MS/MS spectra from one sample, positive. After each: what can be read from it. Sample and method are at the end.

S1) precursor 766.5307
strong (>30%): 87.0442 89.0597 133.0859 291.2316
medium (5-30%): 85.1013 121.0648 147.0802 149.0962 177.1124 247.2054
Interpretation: [M+NH4]+ of C39H72O13; a weak lead is CCCCCCCCCc1ccc(OCCOCCOCCOCCOCCOCCOCCOCCOCCOCCOCCOCCO)cc1 or something close to it. Retention 328 s.
Annotated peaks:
- 85.1013 C6H13+
- 87.0442 C4H7O2+
- 89.0597 C4H9O2+
- 121.0648 C8H9O+
- 133.0859 C6H13O3+
- 147.0802 C10H11O+
- 149.0962 C10H13O+
- 177.1124 C8H17O4+
- 247.2054 C17H27O+
- 291.2316 C19H31O2+
Candidates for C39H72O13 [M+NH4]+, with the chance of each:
- CCCCCCCCCc1ccc(OCCOCCOCCOCCOCCOCCOCCOCCOCCOCCOCCOCCO)cc1 (0.33)
- CCCCCCC(C)(C)c1ccc(OCCOCCOCCOCCOCCOCCOCCOCCOCCOCCOCCOCCO)cc1 (0.04)
- none of these (0.63)

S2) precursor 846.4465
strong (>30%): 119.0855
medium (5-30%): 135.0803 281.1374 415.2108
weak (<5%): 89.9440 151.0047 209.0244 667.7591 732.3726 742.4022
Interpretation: Fragments with one fitting formula: 135.0803 C9H11O+, 119.0855 C9H11+. Retention 270 s.

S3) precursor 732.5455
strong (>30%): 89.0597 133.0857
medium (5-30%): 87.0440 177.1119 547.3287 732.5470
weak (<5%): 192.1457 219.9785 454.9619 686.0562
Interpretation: [M+NH4]+ of C36H74O13; a weak lead is CCCCCCCCCCCCOCCOCCOCCOCCOCCOCCOCCOCCOCCOCCOCCOCCO or something close to it. Likely class: Organooxygen compounds. Retention 313 s.
Annotated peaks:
- 87.0440 C4H7O2+
- 89.0597 C4H9O2+
- 133.0857 C6H13O3+
- 177.1119 C8H17O4+
- 732.5470 C36H78NO13+ precursor
Candidates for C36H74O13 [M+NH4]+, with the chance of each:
- CCCCCCCCCCCCOCCOCCOCCOCCOCCOCCOCCOCCOCCOCCOCCOCCO (0.58)
- CCCCCCCCCCCCC(O)COCCOCCOCCOCCOCCOCCOCCOCCOCCOCCOCCO (0.03)
- none of these (0.39)

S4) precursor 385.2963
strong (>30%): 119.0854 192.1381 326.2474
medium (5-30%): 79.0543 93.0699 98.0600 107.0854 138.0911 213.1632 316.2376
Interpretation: Best ion formula, uncertain: C23H37N4O+. Retention 281 s.
Annotated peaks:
- 79.0543 C6H7+
- 93.0699 C7H9+
- 98.0600 C5H8NO+
- 107.0854 C8H11+
- 119.0854 C9H11+
- 138.0911 C8H12NO+
- 192.1381 C12H18NO+
- 213.1632 C16H21+
- 316.2376 C19H30N3O+ (loss of C4H7N)
- 326.2474 C22H32NO+ (loss of CH5N3)

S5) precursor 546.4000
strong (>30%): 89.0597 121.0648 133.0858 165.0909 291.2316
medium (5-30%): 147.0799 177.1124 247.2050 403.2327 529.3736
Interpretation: [M+NH4]+ of C29H52O8; a weak lead is CCCCCCCCCc1ccc(OCCOCCOCCOCCOCCOCCOCCO)cc1 or something close to it. Likely class: Benzene and substituted derivatives. Retention 325 s.
Annotated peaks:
- 121.0648 C8H9O+
- 147.0799 C10H11O+
- 165.0909 C10H13O2+
- 247.2050 C17H27O+
- 291.2316 C19H31O2+
- 403.2327 C20H35O8+
- 529.3736 C29H53O8+ (loss of NH3)
Candidates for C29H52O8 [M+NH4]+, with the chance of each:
- CCCCCCCCCc1ccc(OCCOCCOCCOCCOCCOCCOCCO)cc1 (0.22)
- CCCCCCC(C)(C)c1ccc(OCCOCCOCCOCCOCCOCCOCCO)cc1 (0.18)
- none of these (0.60)

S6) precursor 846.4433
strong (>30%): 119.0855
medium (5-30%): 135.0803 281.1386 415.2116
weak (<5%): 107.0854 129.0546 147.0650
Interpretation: Fragments with one fitting formula: 135.0803 C9H11O+, 119.0855 C9H11+. Retention 269 s.

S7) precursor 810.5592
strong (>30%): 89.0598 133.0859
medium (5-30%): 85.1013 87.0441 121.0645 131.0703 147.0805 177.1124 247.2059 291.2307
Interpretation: [M+NH4]+ of C41H76O14; a weak lead is CCCCCCCCCc1ccc(OCCOCCOCCOCCOCCOCCOCCOCCOCCOCCOCCOCCOCCO)cc1 or something close to it. Retention 327 s.
Annotated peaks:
- 85.1013 C6H13+
- 87.0441 C4H7O2+
- 89.0598 C4H9O2+
- 121.0645 C8H9O+
- 131.0703 C6H11O3+
- 133.0859 C6H13O3+
- 147.0805 C10H11O+
- 177.1124 C8H17O4+
- 247.2059 C17H27O+
- 291.2307 C19H31O2+
Candidates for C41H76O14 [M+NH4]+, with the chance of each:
- CCCCCCCCCc1ccc(OCCOCCOCCOCCOCCOCCOCCOCCOCCOCCOCCOCCOCCO)cc1 (0.23)
- CCCCCCC(C)(C)c1ccc(OCCOCCOCCOCCOCCOCCOCCOCCOCCOCCOCCOCCOCCO)cc1 (0.05)
- CCC(C)CCC(CC)c1ccc(OCCOCCOCCOCCOCCOCCOCCOCCOCCOCCOCCOCCOCCO)cc1 (0.05)
- CCCCCC(C)(CC)c1ccc(OCCOCCOCCOCCOCCOCCOCCOCCOCCOCCOCCOCCOCCO)cc1 (0.03)
- none of these (0.64)

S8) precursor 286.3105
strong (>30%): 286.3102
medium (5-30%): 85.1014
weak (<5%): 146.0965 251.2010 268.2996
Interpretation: Likely formula C18H39NO ([M+H]+, ion C18H40NO+). Retention 284 s.
Annotated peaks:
- 85.1014 C6H13+
- 268.2996 C18H38N+ (loss of H2O)
- 286.3102 C18H40NO+ precursor
Candidates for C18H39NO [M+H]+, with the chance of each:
- 2-(hexadecan-2-ylamino)ethanol, CCCCCCCCCCCCCCC(C)NCCO (0.07)
- N-octadecylhydroxylamine, CCCCCCCCCCCCCCCCCCNO (0.03)
- none of these (0.90)

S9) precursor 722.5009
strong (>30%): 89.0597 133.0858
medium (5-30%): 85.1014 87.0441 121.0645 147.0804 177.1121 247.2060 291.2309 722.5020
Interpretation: [M+NH4]+ of C37H68O12; a weak lead is CCCCCCCCCc1ccc(OCCOCCOCCOCCOCCOCCOCCOCCOCCOCCOCCO)cc1 or something close to it. Likely class: Phenol ethers. Retention 319 s.
Annotated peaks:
- 85.1014 C6H13+
- 87.0441 C4H7O2+
- 89.0597 C4H9O2+
- 121.0645 C8H9O+
- 133.0858 C6H13O3+
- 147.0804 C10H11O+
- 177.1121 C8H17O4+
- 247.2060 C17H27O+
- 291.2309 C19H31O2+
- 722.5020 C37H72NO12+ precursor
Candidates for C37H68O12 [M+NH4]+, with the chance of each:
- CCCCCCCCCc1ccc(OCCOCCOCCOCCOCCOCCOCCOCCOCCOCCOCCO)cc1 (0.34)
- CCCCCCC(C)(C)c1ccc(OCCOCCOCCOCCOCCOCCOCCOCCOCCOCCOCCO)cc1 (0.09)
- CCC(C)CCC(CC)c1ccc(OCCOCCOCCOCCOCCOCCOCCOCCOCCOCCOCCO)cc1 (0.04)
- none of these (0.53)

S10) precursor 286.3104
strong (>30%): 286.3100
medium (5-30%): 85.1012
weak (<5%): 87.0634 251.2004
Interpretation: Best ion formula, uncertain: C18H40NO+. Retention 295 s.
Annotated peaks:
- 85.1012 C6H13+
- 286.3100 C18H40NO+ precursor

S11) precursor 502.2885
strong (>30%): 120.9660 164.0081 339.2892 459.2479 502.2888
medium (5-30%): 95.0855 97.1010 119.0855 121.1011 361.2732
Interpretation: Likely formula C23H46NO7P ([M+Na]+, ion C23H46NNaO7P+). Likely class: Glycerophospholipids. Retention 293 s.
Annotated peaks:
- 95.0855 C7H11+
- 97.1010 C7H13+
- 119.0855 C9H11+
- 121.1011 C9H13+
- 164.0081 C2H8NNaO4P+
- 339.2892 C21H39O3+
- 459.2479 C21H41NaO7P+ (loss of C2H5N)
- 502.2888 C23H46NNaO7P+ precursor

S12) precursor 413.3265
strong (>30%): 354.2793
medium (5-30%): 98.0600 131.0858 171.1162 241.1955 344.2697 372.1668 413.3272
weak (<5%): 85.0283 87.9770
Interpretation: Fragments with one fitting formula: 171.1162 C13H15+, 131.0858 C10H11+, 98.0600 C5H8NO+. Formula candidates: C25H41N4O+ (score 0.18, explains 67%). Retention 305 s.

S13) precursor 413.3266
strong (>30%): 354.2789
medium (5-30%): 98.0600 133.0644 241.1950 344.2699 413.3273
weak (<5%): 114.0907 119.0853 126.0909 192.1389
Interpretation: Formula candidates: C25H41N4O+ (score 0.56, explains 87%). Top candidate: [M+H]+ of C25H40N4O. Under C25H41N4O+: fragment formulas: 354.2789 C24H36NO+, 344.2699 C21H34N3O+, 241.1950 C18H25+, 192.1389 C12H18NO+, 133.0644 C9H9O+, 98.0600 C5H8NO+. Retention 299 s.

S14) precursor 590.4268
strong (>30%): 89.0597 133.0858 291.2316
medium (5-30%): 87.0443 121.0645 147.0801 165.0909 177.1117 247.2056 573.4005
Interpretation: [M+NH4]+ of C31H56O9; a weak lead is CCCCCCCCCc1ccc(OCCOCCOCCOCCOCCOCCOCCOCCO)cc1 or something close to it. Likely class: Phenol ethers. Retention 323 s.
Annotated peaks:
- 87.0443 C4H7O2+
- 121.0645 C8H9O+
- 147.0801 C10H11O+
- 165.0909 C10H13O2+
- 247.2056 C17H27O+
- 291.2316 C19H31O2+
- 573.4005 C31H57O9+ (loss of NH3)
Candidates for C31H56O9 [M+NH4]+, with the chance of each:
- CCCCCCCCCc1ccc(OCCOCCOCCOCCOCCOCCOCCOCCO)cc1 (0.30)
- CCCCCCC(C)(C)c1ccc(OCCOCCOCCOCCOCCOCCOCCOCCO)cc1 (0.20)
- none of these (0.50)

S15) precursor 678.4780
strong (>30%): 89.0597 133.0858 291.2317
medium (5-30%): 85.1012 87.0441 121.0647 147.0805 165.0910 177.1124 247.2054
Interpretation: [M+NH4]+ of C35H64O11; a weak lead is CCCCCCCCCc1ccc(OCCOCCOCCOCCOCCOCCOCCOCCOCCOCCO)cc1 or something close to it. Likely class: Phenol ethers. Retention 323 s.
Annotated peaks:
- 85.1012 C6H13+
- 87.0441 C4H7O2+
- 89.0597 C4H9O2+
- 121.0647 C8H9O+
- 133.0858 C6H13O3+
- 147.0805 C10H11O+
- 165.0910 C10H13O2+
- 177.1124 C8H17O4+
- 247.2054 C17H27O+
- 291.2317 C19H31O2+
Candidates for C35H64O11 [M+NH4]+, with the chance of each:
- CCCCCCCCCc1ccc(OCCOCCOCCOCCOCCOCCOCCOCCOCCOCCO)cc1 (0.18)
- CCCCCCC(C)(C)c1ccc(OCCOCCOCCOCCOCCOCCOCCOCCOCCOCCO)cc1 (0.14)
- CC(C)CC(C)CC(C)c1ccc(OCCOCCOCCOCCOCCOCCOCCOCCOCCOCCO)cc1 (0.06)
- none of these (0.62)

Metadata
Source: Tunicata
MS platform: 6545 Q-TOF LC/MS
Preparation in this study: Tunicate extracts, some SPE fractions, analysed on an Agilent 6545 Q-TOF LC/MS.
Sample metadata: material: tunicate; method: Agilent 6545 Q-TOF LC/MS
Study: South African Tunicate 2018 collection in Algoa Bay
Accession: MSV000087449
